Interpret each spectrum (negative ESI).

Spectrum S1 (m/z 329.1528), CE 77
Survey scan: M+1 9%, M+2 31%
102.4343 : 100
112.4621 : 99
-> Ion formula C17H26ClO4-; adduct and structure open. Another ion of the same compound would help confirm this. Much of the strong signal is not assigned to this ion. It comes off at 1115 s.

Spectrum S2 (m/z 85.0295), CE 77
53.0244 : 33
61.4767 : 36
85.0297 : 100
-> Ion formula C4H5O2-; adduct and structure open. This scan alone may not settle the call. It comes off at 1115 s.

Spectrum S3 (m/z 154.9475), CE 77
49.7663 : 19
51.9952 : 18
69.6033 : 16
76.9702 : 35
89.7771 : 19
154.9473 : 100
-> Tentative composition C2H3O4S2-. This scan alone may not settle the call. The spectrum may be mixed. It comes off at 1115 s.

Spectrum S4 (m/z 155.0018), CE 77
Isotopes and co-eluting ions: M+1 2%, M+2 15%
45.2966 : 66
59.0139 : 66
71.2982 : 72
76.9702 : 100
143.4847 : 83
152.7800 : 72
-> Tentative composition C3H7O5S-. It comes off at 1116 s.

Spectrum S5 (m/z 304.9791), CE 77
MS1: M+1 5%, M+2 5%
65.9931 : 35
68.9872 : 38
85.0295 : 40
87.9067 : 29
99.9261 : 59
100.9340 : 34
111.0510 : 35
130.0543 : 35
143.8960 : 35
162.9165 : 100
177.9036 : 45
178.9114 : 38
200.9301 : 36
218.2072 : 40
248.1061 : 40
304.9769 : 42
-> Reads as inorganic or metal-containing ion. Estimated probability 0.65. It comes off at 1116 s.

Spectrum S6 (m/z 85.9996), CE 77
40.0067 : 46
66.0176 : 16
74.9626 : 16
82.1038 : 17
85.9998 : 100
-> Tentative composition CN3O2-. It comes off at 1116 s.

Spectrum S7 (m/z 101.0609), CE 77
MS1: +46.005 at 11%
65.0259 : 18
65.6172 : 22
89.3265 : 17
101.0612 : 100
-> Ion formula C5H9O2-; adduct and structure open. This scan alone may not settle the call. It comes off at 1116 s.

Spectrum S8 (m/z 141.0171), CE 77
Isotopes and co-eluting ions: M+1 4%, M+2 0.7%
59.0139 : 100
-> Tentative composition C4H6NaO4-. Another ion of the same compound would help confirm this. Estimated probability 0.83. It comes off at 1117 s.
Assigned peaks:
59.0139 = C2H3O2-

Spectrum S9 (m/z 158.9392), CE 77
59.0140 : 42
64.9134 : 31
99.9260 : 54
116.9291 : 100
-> Reads as inorganic or metal-containing ion. This scan alone may not settle the call. Estimated probability 0.78. The spectrum may be mixed. It comes off at 1117 s.

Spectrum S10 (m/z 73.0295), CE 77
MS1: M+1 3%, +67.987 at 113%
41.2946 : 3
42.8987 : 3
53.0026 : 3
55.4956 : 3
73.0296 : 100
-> Ion formula C3H5O2-; adduct and structure open. This scan alone may not settle the call. It comes off at 1117 s.

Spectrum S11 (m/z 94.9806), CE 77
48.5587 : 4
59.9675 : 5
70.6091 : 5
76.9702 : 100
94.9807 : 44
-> CH3O3S-; most likely CH4O3S as [M-H]-. No structure assigned. This scan alone may not settle the call. Estimated probability 0.71. It comes off at 1117 s.
Assigned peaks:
94.9807 = CH3O3S- precursor
76.9702 = CHO2S-
Structure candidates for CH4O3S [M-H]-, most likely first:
Methanesulfonic acid, CS(=O)(=O)O 0.29
C=S(=O)(O)O 0.05
hydroxymethanesulfinic acid, O=S(O)CO 0.03
none of these 0.63

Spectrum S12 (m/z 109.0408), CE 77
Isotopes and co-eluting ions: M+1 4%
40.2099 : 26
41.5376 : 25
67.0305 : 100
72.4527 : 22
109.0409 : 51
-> C5H5N2O-; most likely C5H6N2O as [M-H]-. No structure assigned. This scan alone may not settle the call. Estimated probability 0.93. It comes off at 1118 s.
Assigned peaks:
109.0409 = C5H5N2O- precursor
67.0305 = C3H3N2-
Structure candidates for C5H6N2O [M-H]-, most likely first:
N-(1-cyanoethenyl)acetamide, C=C(C#N)NC(C)=O 0.07
1-(1H-pyrazol-4-yl)ethanone, CC(=O)c1cn[nH]c1 0.04
none of these 0.89

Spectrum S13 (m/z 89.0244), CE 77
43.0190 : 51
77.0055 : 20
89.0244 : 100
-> Ion formula C3H5O3-; adduct and structure open. This scan alone may not settle the call. Estimated probability 0.98. It comes off at 1118 s.
Assigned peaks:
89.0244 = C3H5O3- precursor
43.0190 = C2H3O-

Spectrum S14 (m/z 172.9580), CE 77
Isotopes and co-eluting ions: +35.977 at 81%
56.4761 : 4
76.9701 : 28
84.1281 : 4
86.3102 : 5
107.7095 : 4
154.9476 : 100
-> Tentative composition C2H5O5S2-. This scan alone may not settle the call. Estimated probability 0.87. It comes off at 1118 s.
Assigned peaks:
154.9476 = C2H3O4S2-
76.9701 = CHO2S-

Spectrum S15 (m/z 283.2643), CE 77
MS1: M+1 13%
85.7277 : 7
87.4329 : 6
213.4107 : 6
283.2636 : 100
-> Tentative composition C18H35O2-. This scan alone may not settle the call. It comes off at 1119 s.

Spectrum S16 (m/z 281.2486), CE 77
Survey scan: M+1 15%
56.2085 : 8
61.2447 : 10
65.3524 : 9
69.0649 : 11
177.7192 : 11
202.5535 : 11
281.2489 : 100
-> Ion formula C18H33O2-; adduct and structure open. This scan alone may not settle the call. It comes off at 1119 s.

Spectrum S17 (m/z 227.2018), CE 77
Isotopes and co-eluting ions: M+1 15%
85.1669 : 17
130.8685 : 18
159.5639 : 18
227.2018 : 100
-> Ion formula C14H27O2-; adduct and structure open. This scan alone may not settle the call. It comes off at 1119 s.

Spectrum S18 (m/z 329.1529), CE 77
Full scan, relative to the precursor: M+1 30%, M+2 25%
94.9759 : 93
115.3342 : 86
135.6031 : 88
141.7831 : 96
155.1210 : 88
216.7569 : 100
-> Tentative composition C17H26ClO4-. This scan alone may not settle the call. Much of the strong signal is not assigned to this ion. It comes off at 1119 s.

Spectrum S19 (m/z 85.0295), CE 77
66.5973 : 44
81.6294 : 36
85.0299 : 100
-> Ion formula C4H5O2-; adduct and structure open. This scan alone may not settle the call. It comes off at 1119 s.

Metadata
Organism or sample type: Escherichia coli
Mass spectrometer: Thermo Orbitrap Exploris 240
Sample metadata: time: 2 h; material: bacterial cell pellet; strain: clinical isolate; treatment: untreated growth control; timepoint: 2h
Data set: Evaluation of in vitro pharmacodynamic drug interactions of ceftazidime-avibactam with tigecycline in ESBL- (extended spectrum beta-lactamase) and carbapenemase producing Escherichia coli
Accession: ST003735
